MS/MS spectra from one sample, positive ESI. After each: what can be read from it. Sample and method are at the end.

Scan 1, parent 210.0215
70.065 17; 81.070 2; 84.080 2; 84.959 2; 93.070 2; 123.044 3 "C7H7O2+ loss of C2HNOS"; 125.070 7; 137.060 2; 149.023 5 "C8H5O3+ loss of CH3NS"; 149.096 2; 150.055 3 "C8H8NO2+ loss of COS"; 150.091 2; 151.039 5 "C8H7O3+ loss of CHNS"; 154.049 2; 164.016 18 "C8H6NOS+ loss of CH2O2"; 165.054 2; 167.070 4; 168.065 3; 168.101 2; 169.049 5; 181.133 16; 182.081 2; 182.136 3; 191.069 3; 192.011 51 "C9H6NO2S+ loss of H2O"; 192.064 2; 192.100 2; 193.014 3; 193.049 2; 210.021 100 "C9H8NO3S+ precursor"
-> Likely formula C9H7NO3S ([M+H]+, ion C9H8NO3S+). tR 141 s.

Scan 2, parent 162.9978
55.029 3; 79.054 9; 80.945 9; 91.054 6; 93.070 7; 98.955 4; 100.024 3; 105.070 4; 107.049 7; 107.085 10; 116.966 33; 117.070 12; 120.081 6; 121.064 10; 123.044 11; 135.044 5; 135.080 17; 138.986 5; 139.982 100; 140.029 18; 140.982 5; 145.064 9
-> Likely inorganic or metal-containing ion. This scan alone may not settle the call. tR 142 s.

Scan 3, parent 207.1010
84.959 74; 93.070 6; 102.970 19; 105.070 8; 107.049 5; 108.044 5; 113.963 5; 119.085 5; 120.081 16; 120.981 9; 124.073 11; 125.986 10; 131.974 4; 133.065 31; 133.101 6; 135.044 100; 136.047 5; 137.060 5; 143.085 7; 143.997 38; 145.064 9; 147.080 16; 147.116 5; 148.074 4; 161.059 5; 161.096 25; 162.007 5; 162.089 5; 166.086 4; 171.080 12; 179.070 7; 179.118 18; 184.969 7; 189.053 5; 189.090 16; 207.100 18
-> Mass differences fit H2O to 189.090, 2 H2O to 171.080, CH2O2 to 161.096, C2H4O2 to 147.080. Low-mass fragments fit 147.116 C11H15+, 143.085 C11H11+, 133.101 C10H13+, 119.085 C9H11+, 105.070 C8H9+, 93.070 C7H9+. tR 143 s.

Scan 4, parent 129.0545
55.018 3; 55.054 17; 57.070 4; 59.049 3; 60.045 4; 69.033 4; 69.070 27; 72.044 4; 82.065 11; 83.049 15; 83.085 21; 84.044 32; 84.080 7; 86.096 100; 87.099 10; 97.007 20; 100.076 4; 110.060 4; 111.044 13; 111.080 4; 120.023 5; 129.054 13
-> Mass differences fit H2O to 111.044, CH2O2 to 83.049, C2H2O3 to 55.054. Low-mass fragments fit 111.044 C6H7O2+, 84.044 C4H6NO+, 83.049 C5H7O+, 69.070 C5H9+, 55.054 C4H7+. tR 139 s.

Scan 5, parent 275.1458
58.065 11 "C3H8N+"; 151.072 100; 163.072 33 "C6H7N6+ loss of C3H12O4"; 165.088 36 "C6H9N6+ loss of C3H10O4"; 177.088 4 "C7H9N6+ loss of C2H10O4"; 181.083 11 "C6H9N6O+ loss of C3H10O3"; 195.067 3; 195.098 37 "C7H11N6O+ loss of C2H8O3"; 201.090 5; 213.109 11 "C7H13N6O2+ loss of C2H6O2"; 225.109 10 "C8H13N6O2+ loss of CH6O2"; 229.085 8; 239.069 4; 239.124 4; 257.080 34
-> Tentative composition C9H19N6O4+. tR 145 s.
Ranked candidates for C9H18N6O4 [M+H]+: 0.09 COCN(CO)c1nc(N)nc(N(CO)COC)n1 (in silico) | 0.07 COCN(COC)c1nc(N)nc(N(CO)CO)n1 | 0.04 COCNc1nc(NCOC)nc(N(CO)CO)n1 | 0.80 none of these

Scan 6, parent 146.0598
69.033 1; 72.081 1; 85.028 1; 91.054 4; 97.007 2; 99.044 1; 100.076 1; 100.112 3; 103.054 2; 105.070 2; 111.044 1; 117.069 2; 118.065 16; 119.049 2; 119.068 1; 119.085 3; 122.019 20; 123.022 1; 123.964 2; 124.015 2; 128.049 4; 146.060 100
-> Tentative composition C9H8NO+. tR 146 s.

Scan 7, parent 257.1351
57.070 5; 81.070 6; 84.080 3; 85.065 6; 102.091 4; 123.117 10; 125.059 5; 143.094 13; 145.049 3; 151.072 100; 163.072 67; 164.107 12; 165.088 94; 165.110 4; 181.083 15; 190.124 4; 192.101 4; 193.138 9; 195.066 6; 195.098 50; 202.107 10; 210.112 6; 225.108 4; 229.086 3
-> Low-mass fragments fit 164.107 C10H14NO+, 85.065 C5H9O+, 81.070 C6H9+, 57.070 C4H9+. tR 146 s.

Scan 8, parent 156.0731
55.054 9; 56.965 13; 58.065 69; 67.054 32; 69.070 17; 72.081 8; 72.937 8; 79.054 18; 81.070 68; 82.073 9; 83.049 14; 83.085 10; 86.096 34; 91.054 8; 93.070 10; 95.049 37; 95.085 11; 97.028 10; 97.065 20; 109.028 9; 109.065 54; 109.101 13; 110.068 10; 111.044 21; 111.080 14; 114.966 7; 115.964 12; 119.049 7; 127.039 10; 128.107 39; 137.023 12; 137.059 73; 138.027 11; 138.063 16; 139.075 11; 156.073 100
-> Low-mass fragments fit 95.085 C7H11+, 93.070 C7H9+, 83.085 C6H11+, 81.070 C6H9+, 79.054 C6H7+, 58.065 C3H8N+. tR 144 s.

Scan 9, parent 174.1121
67.054 6 "C5H7+ loss of C3H9NO3"; 86.096 100 "C5H12N+ loss of C3H4O3"; 87.099 3; 109.101 9; 128.107 55 "C7H14NO+ loss of CH2O2"; 132.102 20 "C6H14NO2+ loss of C2H2O"
-> Tentatively N-acetyl-l-leucine, CC(=O)NC(CC(C)C)C(=O)O or a related isomer (C8H15NO3, [M+H]+). Class: Carboxylic acids and derivatives. tR 137 s.
Ranked candidates for C8H15NO3 [M+H]+: 0.63 N-acetyl-l-leucine, CC(=O)NC(CC(C)C)C(=O)O | 0.06 N-Acetyl-allo-isoleucine, CCC(C)C(NC(C)=O)C(=O)O | 0.06 N-acetyl-d-norleucine, CCCCC(NC(C)=O)C(=O)O | 0.25 none of these

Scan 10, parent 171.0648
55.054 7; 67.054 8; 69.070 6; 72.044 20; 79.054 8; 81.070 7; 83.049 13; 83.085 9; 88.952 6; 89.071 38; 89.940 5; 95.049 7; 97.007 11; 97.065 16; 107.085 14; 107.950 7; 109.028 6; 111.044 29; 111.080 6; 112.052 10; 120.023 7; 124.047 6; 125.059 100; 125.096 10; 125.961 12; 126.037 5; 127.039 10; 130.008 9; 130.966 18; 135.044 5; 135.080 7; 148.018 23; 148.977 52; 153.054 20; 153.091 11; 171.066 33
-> Likely formula C8H10O4 ([M+H]+, ion C8H11O4+). tR 145 s.

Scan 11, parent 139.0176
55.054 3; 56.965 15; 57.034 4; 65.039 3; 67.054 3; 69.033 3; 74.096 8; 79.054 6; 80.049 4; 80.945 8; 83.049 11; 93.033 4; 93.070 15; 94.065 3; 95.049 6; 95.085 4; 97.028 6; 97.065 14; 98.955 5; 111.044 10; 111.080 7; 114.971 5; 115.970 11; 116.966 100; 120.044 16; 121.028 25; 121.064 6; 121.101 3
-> Unassigned. tR 138 s.

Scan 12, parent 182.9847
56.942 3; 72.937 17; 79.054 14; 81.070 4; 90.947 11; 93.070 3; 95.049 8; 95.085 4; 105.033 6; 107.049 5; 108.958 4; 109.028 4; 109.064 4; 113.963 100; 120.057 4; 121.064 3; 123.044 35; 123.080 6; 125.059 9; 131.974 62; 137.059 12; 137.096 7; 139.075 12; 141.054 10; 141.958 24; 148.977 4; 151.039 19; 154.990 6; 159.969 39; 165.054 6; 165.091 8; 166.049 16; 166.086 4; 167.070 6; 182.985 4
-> Likely iron adduct ion: FeC5H7N2O2+. This scan alone may not settle the call. tR 137 s.

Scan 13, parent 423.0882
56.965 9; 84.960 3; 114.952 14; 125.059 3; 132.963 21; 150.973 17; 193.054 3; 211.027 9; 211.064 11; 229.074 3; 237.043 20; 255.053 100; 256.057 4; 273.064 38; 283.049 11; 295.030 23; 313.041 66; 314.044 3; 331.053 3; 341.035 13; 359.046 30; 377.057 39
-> Likely metal adduct ion. tR 146 s.

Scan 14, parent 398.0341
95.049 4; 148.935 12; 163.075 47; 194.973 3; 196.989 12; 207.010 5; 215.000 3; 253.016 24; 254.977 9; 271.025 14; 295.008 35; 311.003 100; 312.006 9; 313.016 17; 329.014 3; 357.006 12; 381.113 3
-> Unknown. tR 145 s.

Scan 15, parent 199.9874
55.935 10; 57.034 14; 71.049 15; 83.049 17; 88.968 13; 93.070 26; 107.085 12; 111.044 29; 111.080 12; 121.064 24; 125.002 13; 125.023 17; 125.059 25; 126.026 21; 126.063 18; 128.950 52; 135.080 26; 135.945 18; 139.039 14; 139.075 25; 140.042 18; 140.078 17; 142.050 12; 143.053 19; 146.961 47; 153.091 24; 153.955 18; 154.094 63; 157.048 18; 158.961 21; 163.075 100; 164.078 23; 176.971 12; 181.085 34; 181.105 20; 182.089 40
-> Likely iron adduct ion: FeC5H8N2O3+. This scan alone may not settle the call. tR 137 s.

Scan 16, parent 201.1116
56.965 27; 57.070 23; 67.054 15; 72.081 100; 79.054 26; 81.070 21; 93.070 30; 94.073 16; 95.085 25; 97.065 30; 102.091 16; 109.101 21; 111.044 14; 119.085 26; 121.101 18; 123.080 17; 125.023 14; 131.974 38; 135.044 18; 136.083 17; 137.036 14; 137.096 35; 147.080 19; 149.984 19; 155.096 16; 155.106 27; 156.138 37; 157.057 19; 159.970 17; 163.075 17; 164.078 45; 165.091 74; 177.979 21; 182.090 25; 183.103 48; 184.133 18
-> Tentative composition C10H17O4+. tR 147 s.

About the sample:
Organism: Alternaria
Instrument: Q Exactive
Material: fungal culture extract
Time: 3 weeks
Extract: ethyl acetate
Method: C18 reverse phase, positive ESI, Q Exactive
Dataset: Chemical and Genetic Fungal Diversity
Keywords: LCMS, ALTERNARIA
